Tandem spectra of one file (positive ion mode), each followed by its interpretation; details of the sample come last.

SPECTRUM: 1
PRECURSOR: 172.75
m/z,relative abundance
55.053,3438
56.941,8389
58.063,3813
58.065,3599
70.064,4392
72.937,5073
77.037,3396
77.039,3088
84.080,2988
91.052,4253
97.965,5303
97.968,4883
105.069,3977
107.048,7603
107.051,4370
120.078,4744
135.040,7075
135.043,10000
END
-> Formula: undetermined. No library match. Eluted at 606 s.

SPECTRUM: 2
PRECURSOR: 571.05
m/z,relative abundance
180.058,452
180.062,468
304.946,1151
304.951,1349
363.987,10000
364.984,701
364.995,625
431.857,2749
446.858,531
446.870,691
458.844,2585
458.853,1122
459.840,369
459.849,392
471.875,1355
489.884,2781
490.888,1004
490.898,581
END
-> Likely inorganic or metal-containing ion. (p = 0.80). Eluted at 604 s.

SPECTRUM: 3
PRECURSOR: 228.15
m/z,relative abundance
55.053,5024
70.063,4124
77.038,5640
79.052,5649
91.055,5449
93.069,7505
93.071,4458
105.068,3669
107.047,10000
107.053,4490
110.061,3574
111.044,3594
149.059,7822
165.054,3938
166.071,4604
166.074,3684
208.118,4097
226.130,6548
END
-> By mass alone: 91.055 C7H7+. Possible markers: 91.055 (benzyl or tropylium). Formula: undetermined. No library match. Eluted at 606 s.

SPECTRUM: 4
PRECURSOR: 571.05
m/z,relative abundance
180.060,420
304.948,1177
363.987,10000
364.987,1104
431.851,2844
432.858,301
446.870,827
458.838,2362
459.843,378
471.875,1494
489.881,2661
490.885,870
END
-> Likely inorganic or metal-containing ion. (p = 0.80). Eluted at 603 s.

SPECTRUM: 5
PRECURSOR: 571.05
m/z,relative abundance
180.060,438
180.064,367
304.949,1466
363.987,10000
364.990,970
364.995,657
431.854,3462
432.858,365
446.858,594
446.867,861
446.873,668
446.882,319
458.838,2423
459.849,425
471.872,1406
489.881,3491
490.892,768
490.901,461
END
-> Likely inorganic or metal-containing ion. (p = 0.80). Eluted at 602 s.

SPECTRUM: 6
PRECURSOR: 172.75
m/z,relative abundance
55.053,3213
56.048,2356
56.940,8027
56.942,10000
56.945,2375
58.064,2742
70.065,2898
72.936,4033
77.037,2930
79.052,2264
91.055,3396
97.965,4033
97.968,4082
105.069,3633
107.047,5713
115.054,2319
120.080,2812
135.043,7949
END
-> Formula: undetermined. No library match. Eluted at 604 s.

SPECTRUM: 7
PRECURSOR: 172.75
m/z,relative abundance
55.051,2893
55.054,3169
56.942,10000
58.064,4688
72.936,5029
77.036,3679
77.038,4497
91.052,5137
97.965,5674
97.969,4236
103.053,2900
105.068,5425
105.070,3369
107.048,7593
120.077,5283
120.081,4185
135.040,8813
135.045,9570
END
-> Formula: undetermined. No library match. Eluted at 605 s.

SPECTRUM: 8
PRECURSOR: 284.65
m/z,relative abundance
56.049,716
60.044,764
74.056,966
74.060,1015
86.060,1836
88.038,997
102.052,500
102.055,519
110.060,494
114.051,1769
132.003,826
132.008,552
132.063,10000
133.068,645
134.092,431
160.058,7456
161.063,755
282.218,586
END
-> By mass alone: 74.060 C3H8NO+, 56.049 C3H6N+. Formula: undetermined. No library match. Eluted at 604 s.

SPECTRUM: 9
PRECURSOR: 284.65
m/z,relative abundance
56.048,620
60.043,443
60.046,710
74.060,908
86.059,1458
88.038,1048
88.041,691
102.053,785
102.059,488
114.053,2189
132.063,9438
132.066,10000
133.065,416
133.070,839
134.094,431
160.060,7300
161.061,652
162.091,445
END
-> By mass alone: 74.060 C3H8NO+. Formula: undetermined. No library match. Eluted at 606 s.

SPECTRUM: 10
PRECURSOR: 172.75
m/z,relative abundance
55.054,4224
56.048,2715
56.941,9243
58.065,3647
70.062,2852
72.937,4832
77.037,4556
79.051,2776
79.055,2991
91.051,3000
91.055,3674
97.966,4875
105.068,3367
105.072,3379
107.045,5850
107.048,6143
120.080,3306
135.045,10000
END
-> Formula: undetermined. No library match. Eluted at 606 s.

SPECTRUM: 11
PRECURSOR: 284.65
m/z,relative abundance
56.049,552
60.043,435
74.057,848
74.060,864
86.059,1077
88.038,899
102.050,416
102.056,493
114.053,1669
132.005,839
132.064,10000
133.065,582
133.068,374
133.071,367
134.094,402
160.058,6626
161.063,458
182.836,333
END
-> By mass alone: 74.060 C3H8NO+, 56.049 C3H6N+. Formula: undetermined. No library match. Eluted at 603 s.

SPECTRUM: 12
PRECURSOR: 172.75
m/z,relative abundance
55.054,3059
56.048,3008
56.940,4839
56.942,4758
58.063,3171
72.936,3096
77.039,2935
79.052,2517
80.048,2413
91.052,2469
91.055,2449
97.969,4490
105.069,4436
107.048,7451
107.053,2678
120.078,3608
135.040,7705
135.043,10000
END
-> Formula: undetermined. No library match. Eluted at 604 s.

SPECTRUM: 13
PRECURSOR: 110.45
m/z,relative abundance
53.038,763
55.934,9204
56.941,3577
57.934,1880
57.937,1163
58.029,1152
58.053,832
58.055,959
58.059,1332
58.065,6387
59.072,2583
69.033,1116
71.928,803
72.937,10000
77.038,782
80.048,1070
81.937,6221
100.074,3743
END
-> Formula: undetermined. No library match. Eluted at 604 s.

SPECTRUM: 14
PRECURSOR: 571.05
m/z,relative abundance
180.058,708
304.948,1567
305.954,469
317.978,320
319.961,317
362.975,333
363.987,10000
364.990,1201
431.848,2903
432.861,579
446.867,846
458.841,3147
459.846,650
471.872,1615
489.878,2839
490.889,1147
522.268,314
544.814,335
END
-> Likely inorganic or metal-containing ion. (p = 0.80). Eluted at 606 s.

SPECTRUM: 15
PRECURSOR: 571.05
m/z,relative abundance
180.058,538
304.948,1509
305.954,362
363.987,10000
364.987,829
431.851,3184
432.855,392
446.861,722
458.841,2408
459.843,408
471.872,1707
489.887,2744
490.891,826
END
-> Likely inorganic or metal-containing ion. (p = 0.80). Eluted at 605 s.

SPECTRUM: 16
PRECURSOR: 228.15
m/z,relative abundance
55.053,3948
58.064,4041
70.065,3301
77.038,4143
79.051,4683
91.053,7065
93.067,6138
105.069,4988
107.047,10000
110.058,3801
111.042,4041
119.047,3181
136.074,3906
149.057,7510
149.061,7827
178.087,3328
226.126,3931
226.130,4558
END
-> By mass alone: 77.038 C6H5+, 70.065 C4H8N+. Possible markers: 70.065 (proline immonium). Formula: undetermined. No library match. Eluted at 606 s.

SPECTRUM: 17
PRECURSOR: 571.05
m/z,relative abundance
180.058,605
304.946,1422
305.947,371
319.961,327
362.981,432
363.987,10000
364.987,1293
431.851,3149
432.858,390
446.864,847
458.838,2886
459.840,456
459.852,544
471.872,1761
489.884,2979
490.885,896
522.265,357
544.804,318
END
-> Likely inorganic or metal-containing ion. (p = 0.80). Eluted at 605 s.

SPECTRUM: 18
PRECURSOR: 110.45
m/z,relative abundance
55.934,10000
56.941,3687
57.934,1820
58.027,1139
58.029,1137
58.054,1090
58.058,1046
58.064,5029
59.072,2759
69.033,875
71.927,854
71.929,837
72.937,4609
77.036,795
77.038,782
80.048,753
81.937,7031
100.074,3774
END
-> Formula: undetermined. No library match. Eluted at 603 s.

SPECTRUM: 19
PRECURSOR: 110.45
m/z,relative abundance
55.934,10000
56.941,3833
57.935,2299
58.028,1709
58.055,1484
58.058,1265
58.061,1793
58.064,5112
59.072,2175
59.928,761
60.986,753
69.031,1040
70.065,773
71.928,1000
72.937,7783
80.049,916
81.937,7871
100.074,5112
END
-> Formula: undetermined. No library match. Eluted at 602 s.

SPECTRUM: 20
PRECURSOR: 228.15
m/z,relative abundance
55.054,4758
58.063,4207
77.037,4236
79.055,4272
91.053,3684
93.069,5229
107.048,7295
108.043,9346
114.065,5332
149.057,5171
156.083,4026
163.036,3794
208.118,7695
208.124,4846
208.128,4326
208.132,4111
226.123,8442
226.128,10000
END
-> By mass alone: 79.055 C6H7+, 55.054 C4H7+. Formula: undetermined. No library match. Eluted at 603 s.

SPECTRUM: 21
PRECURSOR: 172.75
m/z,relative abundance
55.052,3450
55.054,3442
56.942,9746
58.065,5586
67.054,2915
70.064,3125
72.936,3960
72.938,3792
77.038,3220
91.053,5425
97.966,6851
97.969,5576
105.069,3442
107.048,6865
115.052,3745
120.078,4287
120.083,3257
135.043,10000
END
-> Formula: undetermined. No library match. Eluted at 602 s.

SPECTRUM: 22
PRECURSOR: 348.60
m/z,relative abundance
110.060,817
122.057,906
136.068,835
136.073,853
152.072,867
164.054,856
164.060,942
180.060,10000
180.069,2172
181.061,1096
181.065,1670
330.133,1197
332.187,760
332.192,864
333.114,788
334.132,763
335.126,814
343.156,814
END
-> By mass alone: 110.060 C6H8NO+. Formula: undetermined. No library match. Eluted at 605 s.

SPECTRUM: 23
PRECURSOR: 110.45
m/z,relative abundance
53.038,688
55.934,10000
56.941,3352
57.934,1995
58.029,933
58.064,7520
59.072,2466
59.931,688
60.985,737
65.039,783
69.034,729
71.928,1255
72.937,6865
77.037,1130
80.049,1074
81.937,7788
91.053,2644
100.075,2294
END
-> Formula: undetermined. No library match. Eluted at 606 s.

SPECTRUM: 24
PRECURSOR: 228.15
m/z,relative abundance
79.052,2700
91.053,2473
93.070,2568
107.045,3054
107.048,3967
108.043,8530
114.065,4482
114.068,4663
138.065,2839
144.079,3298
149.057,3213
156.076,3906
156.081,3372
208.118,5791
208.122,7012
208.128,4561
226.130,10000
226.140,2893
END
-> By mass alone: 93.070 C7H9+. Formula: undetermined. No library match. Eluted at 602 s.

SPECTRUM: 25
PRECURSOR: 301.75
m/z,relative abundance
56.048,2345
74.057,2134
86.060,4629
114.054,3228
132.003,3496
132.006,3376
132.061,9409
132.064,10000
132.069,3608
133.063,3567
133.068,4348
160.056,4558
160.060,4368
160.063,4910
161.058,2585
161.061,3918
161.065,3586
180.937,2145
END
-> By mass alone: 86.060 C4H8NO+. Formula: undetermined. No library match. Eluted at 604 s.

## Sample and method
Organism listed for the study: Water
Study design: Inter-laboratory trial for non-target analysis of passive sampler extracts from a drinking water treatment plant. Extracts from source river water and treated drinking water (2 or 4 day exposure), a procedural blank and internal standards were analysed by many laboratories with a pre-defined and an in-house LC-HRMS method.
Material: drinking water passive sampler extract
Method: in-house method, reversed-phase LC-HRMS
MassIVE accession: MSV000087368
